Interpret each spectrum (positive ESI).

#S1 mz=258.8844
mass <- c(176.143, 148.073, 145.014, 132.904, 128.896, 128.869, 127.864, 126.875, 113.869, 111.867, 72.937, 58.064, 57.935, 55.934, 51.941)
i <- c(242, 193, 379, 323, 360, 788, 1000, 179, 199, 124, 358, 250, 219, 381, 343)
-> Reads as inorganic or metal-containing ion. Retention 922 s.

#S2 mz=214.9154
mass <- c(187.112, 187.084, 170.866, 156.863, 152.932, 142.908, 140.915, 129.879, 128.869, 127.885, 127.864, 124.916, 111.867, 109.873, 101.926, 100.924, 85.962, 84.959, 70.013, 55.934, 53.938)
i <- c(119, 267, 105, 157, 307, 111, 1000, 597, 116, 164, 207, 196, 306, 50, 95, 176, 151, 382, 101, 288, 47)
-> Reads as inorganic or metal-containing ion. Retention 922 s.

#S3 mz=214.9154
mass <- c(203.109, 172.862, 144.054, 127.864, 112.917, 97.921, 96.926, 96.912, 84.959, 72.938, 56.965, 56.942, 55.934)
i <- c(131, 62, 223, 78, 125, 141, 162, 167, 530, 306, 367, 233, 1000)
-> Reads as inorganic or metal-containing ion. Retention 922 s.

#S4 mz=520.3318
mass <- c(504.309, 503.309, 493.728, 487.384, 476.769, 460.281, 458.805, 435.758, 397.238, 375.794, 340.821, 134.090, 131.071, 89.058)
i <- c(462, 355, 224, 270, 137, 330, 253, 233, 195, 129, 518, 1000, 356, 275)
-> Composition C22H50NO12+; not identified further. This scan alone may not settle the call. Much of the strong signal is not assigned to this ion. Retention 923 s.

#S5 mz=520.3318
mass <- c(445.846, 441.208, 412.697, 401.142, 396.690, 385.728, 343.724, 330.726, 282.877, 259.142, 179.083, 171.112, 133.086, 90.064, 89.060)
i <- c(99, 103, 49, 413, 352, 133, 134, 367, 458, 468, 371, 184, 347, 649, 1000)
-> Likely undecaethylene glycol, OCCOCCOCCOCCOCCOCCOCCOCCOCCOCCOCCO (C22H46O12, [M+NH4]+). Much of the strong signal is not assigned to this ion. Retention 923 s.

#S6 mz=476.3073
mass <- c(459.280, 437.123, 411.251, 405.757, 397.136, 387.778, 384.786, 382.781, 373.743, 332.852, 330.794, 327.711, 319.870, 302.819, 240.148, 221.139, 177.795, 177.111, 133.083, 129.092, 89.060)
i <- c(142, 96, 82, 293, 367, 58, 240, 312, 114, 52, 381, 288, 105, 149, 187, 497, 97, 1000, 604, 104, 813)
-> Best ion formula, uncertain: C20H46NO11+. Much of the strong signal is not assigned to this ion. Retention 923 s.

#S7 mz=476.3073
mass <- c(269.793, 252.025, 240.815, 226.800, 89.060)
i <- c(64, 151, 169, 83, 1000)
ann <- c(NA, NA, NA, NA, "C4H9O2+ from *CCOCCO")
-> Likely decaethylene glycol, OCCOCCOCCOCCOCCOCCOCCOCCOCCOCCO (C20H42O11, [M+NH4]+). Retention 923 s.
Structure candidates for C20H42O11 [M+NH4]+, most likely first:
- decaethylene glycol, OCCOCCOCCOCCOCCOCCOCCOCCOCCOCCO: 0.83
- none of these: 0.17

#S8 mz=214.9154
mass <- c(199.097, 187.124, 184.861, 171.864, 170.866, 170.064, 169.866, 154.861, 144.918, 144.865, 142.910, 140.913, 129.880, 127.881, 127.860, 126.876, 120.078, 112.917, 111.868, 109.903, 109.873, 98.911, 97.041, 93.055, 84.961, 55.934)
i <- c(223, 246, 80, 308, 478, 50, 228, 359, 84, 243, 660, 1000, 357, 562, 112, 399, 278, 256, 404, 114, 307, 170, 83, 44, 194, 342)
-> Reads as inorganic or metal-containing ion. Retention 923 s.

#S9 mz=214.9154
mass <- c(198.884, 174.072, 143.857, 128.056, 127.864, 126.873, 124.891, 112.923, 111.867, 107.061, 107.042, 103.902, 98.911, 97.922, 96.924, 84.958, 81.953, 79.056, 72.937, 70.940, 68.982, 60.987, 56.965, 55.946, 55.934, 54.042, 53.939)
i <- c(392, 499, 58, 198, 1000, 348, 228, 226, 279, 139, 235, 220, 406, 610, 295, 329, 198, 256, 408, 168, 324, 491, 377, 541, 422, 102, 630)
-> Reads as inorganic or metal-containing ion. Retention 923 s.

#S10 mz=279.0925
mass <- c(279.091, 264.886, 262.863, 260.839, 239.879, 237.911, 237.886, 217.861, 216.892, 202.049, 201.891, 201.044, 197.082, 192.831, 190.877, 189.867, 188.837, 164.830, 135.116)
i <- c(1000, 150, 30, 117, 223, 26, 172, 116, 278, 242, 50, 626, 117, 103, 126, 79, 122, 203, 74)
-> Best ion formula, uncertain: C18H16OP+. Much of the strong signal is not assigned to this ion. Retention 924 s.

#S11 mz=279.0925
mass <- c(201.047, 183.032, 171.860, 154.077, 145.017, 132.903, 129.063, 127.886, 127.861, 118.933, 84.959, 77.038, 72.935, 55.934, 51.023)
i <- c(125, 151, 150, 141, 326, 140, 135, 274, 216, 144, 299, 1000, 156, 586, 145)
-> Composition C18H16OP+; not identified further. Much of the strong signal is not assigned to this ion. Retention 924 s.

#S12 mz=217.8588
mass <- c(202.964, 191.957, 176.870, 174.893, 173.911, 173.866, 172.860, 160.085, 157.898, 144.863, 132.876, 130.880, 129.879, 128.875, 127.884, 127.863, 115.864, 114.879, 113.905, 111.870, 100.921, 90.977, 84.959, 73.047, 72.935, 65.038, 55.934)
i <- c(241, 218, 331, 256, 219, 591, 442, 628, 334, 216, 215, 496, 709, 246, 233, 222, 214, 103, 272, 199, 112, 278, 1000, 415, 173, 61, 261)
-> Reads as inorganic or metal-containing ion. Retention 924 s.

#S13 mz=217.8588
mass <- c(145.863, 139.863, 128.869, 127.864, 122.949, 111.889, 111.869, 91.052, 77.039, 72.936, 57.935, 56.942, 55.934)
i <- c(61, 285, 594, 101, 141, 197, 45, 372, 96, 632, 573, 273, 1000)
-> Reads as inorganic or metal-containing ion. Retention 924 s.

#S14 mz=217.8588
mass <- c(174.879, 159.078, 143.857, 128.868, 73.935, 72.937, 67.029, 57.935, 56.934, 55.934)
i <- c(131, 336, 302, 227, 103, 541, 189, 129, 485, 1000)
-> Reads as inorganic or metal-containing ion. Retention 924 s.

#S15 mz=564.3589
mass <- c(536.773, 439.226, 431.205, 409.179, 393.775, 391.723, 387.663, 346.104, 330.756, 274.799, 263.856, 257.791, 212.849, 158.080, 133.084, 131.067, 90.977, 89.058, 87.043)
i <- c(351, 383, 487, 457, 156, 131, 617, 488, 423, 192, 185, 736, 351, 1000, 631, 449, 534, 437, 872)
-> Best ion formula, uncertain: C24H54NO13+. Much of the strong signal is not assigned to this ion. Retention 925 s.

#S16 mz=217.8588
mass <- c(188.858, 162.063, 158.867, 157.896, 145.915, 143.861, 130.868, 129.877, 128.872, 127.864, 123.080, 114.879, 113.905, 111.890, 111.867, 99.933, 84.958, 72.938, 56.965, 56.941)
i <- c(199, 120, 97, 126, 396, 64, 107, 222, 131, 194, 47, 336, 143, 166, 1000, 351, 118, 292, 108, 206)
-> Reads as inorganic or metal-containing ion. Retention 925 s.

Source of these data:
Sample origin: Tunicata
Mass spectrometer: 6545 Q-TOF LC/MS
Preparation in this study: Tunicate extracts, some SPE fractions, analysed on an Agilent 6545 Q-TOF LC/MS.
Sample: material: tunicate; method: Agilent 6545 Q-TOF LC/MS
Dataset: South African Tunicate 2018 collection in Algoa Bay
